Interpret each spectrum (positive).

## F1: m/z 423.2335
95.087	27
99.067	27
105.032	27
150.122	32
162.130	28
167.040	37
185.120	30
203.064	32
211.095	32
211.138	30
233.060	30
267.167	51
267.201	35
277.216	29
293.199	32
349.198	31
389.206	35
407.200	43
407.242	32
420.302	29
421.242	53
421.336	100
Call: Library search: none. No confident formula. Fragments with one fitting formula: 150.122 C5H16N3O2+, 95.087 C7H11+. Retention 273 s.

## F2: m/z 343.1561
105.037	5
163.074	100	C10H11O2+ (loss of C10H12O3)
164.068	8
164.083	7
170.110	8
172.121	8
205.144	5
207.124	8
219.163	5
227.146	5
262.208	6
277.162	7
277.216	10
278.203	5
280.222	8
288.192	5
289.182	7
295.236	9
296.207	6
298.228	23
306.203	11
325.214	5
Call: [M+H]+ of C20H22O5; a weak lead is Di(propylene glycol) dibenzoate, CC(COCC(C)OC(=O)c1ccccc1)OC(=O)c1ccccc1 or something close to it. Confidence 0.57. Retention 272 s.
Chance of each structure for C20H22O5 [M+H]+: Di(propylene glycol) dibenzoate, CC(COCC(C)OC(=O)c1ccccc1)OC(=O)c1ccccc1: 43% | other: 57%

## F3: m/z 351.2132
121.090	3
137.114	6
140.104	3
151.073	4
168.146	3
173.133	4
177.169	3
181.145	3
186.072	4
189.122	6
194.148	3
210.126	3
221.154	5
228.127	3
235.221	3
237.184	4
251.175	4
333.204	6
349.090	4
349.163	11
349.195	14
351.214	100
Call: Ion formula probably C20H31O5+. This scan alone may not settle the call. Retention 257 s.

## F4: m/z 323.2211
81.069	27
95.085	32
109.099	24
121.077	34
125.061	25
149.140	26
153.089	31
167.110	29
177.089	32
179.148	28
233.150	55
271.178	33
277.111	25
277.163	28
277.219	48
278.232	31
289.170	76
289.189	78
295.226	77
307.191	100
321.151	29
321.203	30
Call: Ion formula probably C19H31O4+. Some main peaks are unassigned, so the spectrum may be mixed. Retention 276 s.

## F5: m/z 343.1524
91.053	4	C7H7+
100.081	4
105.033	12	C7H5O+ benzoyl
107.083	5
111.078	3
137.049	3
142.148	4
163.075	100	C10H11O2+ (loss of C10H12O3)
164.076	11
168.108	3
168.138	7
172.100	4
172.170	7
186.147	13
198.146	16
199.154	6
210.137	5
216.142	7
216.164	10
244.122	4
308.259	3
324.228	4
Call: [M+H]+ of C20H22O5, probably Di(propylene glycol) dibenzoate, CC(COCC(C)OC(=O)c1ccccc1)OC(=O)c1ccccc1. Confidence 0.80. Retention 242 s.
Chance of each structure for C20H22O5 [M+H]+: Di(propylene glycol) dibenzoate, CC(COCC(C)OC(=O)c1ccccc1)OC(=O)c1ccccc1: 80% | 2-(2-benzoyloxypropoxy)propyl benzoate, CC(COC(=O)c1ccccc1)OCC(C)OC(=O)c1ccccc1: 5% | other: 15%

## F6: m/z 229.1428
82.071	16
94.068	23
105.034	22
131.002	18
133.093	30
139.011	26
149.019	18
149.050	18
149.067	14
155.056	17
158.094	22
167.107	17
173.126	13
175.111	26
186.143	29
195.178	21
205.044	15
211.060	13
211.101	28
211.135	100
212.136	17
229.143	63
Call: Composition C12H21O4+; not identified further. This scan alone may not settle the call. Some main peaks are unassigned, so the spectrum may be mixed. Retention 267 s.

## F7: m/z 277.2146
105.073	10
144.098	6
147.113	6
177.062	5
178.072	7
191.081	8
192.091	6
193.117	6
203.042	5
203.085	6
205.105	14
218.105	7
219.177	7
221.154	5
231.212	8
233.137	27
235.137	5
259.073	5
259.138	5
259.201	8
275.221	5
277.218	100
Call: Ion formula probably C18H29O2+. This scan alone may not settle the call. Retention 252 s.

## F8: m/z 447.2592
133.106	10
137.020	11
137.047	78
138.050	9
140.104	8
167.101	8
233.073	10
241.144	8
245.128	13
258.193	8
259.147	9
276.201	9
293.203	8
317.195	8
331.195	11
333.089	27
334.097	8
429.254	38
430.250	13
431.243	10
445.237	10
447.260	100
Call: Ion formula probably C22H39O9+. This scan alone may not settle the call. Retention 271 s.

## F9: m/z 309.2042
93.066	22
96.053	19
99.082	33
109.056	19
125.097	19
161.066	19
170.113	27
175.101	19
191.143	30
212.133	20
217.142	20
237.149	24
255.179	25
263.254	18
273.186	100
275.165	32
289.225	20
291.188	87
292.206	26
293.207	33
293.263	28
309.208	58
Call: Ion formula probably C18H29O4+. This scan alone may not settle the call. Some main peaks are unassigned, so the spectrum may be mixed. Retention 265 s.

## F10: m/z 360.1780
105.031	23
145.102	12	C11H13+
149.061	16	C9H9O2+
162.048	11
163.075	100	C10H11O2+ (loss of C10H15NO3)
164.060	10
175.112	10	C12H15O+ (loss of C8H11NO4)
184.120	11
193.048	20	C10H9O4+ (loss of C10H17NO)
193.088	12	C11H13O3+ (loss of C9H13NO2)
202.126	11
211.085	12
221.102	11
239.099	11
242.154	17	C16H20NO+ (loss of C4H6O4)
246.177	15
325.226	19
342.222	10
342.246	11
343.208	14
347.164	11
358.214	13
Call: C20H26NO5+; most likely C20H25NO5 as [M+H]+. No structure assigned. This scan alone may not settle the call. Confidence 0.75. Retention 270 s.

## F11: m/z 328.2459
93.064	11
100.113	38	C6H14N+
140.143	13	C9H18N+ (loss of C9H16O4)
142.105	12
142.125	17
144.128	11
149.095	15	C10H13O+ (loss of C8H21NO3)
173.116	38	C9H17O3+ (loss of C9H17NO)
189.108	15
196.135	12	C11H18NO2+ (loss of C7H16O2)
200.129	11	C10H18NO3+ (loss of C8H16O)
211.092	13
211.132	100	C12H19O3+ (loss of C6H15NO)
212.137	20
214.129	15
227.126	11	C12H19O4+ (loss of C6H15N)
292.226	14	C18H30NO2+ (loss of 2 H2O)
293.208	38
310.193	12
310.239	29	C18H32NO3+ (loss of H2O)
311.220	33	C18H31O4+ (loss of NH3)
328.249	60	C18H34NO4+ precursor
Call: Ion formula probably C18H34NO4+. Confidence 0.57. Retention 233 s.
Chance of each structure: CCN(CC)CCOC(=O)C(CC1CCCO1)CC1CCCO1 as [M+H]+: 13% | 5-hydroxy-2-(1-hydroxydodecylidene)cyclohexane-1,3-dione, CCCCCCCCCCCC(O)=C1C(=O)CC(O)CC1=O as [M+NH4]+: 4% | curvularide B, CCC(O)CC(C)C1OC1(C)C=CC(=O)NC(CO)C(C)CC as [M+H]+: 3% | other: 80%

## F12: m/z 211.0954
105.019	6	C3H5O4+ (loss of C8H10)
105.035	28	C7H5O+ benzoyl
106.038	9
111.077	6
115.065	6
115.076	6	C6H11O2+ (loss of C5H4O2)
137.077	2
148.999	8
149.026	5
149.060	100	C9H9O2+ (loss of C2H6O2)
150.056	10
175.102	9
177.123	6
178.073	3
Call: [M+H]+ of C11H14O4, probably 2-(2-Hydroxyethoxy)ethyl benzoate, O=C(OCCOCCO)c1ccccc1. Class: Benzene and substituted derivatives. This scan alone may not settle the call. Confidence 0.77. Retention 240 s.
Chance of each structure for C11H14O4 [M+H]+: 2-(2-Hydroxyethoxy)ethyl benzoate, O=C(OCCOCCO)c1ccccc1: 77% | other: 23%

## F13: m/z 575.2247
155.068	4
173.124	3
207.088	3
214.140	7
232.737	4
233.085	4
246.175	5
251.090	3
261.108	36	C13H18NaO4+
262.107	6
267.151	4
335.191	7
337.036	6
337.101	100	C18H18NaO5+
338.104	28
339.102	6
339.122	5
365.134	59	C20H22NaO5+
366.103	4
366.145	14
572.387	7
573.379	5
Call: C31H36NaO9+; most likely C31H36O9 as [M+Na]+. No structure assigned. Confidence 0.76. Retention 239 s.

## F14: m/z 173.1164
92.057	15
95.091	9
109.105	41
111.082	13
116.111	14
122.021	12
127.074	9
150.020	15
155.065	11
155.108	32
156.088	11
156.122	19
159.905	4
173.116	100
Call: Ion formula probably C9H17O3+. Retention 252 s.

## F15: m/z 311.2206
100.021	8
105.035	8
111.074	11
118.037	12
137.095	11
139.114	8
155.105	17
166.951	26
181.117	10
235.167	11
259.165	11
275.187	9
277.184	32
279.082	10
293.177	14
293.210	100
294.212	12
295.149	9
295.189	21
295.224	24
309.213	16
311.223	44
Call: Composition C18H31O4+; not identified further. This scan alone may not settle the call. Retention 269 s.

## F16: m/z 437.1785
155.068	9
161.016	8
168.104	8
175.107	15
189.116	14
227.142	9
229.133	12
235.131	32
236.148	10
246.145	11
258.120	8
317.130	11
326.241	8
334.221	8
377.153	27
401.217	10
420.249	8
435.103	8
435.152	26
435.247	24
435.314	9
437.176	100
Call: Ion formula probably C20H30NaO9+. This scan alone may not settle the call. Retention 257 s.

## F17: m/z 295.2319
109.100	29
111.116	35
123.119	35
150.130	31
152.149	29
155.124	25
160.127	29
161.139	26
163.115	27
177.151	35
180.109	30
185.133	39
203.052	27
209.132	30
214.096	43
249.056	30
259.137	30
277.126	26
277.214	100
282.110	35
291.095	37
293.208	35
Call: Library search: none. No confident formula. Fragments with one fitting formula: 161.139 C6H17N4O+, 111.116 C8H15+. Retention 233 s.

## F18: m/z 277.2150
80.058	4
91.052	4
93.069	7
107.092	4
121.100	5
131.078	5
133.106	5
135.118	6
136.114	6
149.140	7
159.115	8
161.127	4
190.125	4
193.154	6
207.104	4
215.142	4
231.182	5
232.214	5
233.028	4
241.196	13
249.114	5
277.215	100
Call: Ion formula probably C18H29O2+. Retention 274 s.

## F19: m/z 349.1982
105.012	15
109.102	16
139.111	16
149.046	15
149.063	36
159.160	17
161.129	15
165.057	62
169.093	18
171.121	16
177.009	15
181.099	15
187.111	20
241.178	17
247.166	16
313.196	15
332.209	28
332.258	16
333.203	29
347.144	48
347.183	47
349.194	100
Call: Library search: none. No confident formula. Fragments with one fitting formula: 159.160 C7H19N4+, 109.102 C8H13+. Retention 281 s.

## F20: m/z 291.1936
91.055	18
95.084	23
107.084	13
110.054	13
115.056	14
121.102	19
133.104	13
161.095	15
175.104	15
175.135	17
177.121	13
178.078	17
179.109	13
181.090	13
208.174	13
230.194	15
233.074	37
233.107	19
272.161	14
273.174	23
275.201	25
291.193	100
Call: Composition C18H27O3+; not identified further. This scan alone may not settle the call. Some main peaks are unassigned, so the spectrum may be mixed. Retention 273 s.

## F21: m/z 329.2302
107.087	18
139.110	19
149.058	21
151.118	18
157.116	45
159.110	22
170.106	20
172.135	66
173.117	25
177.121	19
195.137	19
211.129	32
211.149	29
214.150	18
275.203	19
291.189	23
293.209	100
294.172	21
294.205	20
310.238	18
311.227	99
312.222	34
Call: Ion formula probably C18H33O5+. This scan alone may not settle the call. Some main peaks are unassigned, so the spectrum may be mixed. Retention 268 s.

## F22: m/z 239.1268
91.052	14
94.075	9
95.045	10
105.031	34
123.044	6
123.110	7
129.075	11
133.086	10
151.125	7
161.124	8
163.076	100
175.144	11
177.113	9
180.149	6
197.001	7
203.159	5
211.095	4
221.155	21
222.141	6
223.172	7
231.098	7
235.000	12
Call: Composition C13H19O4+; not identified further. This scan alone may not settle the call. Retention 280 s.

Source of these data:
Sample origin: Homo sapiens
Instrument: maXis
Run details: clinical group: deceased; material: skin swab; method: reverse phase C18, positive ESI, maXis II; treatment: decomposition of donor body outdoors; extract: 80% methanol
Data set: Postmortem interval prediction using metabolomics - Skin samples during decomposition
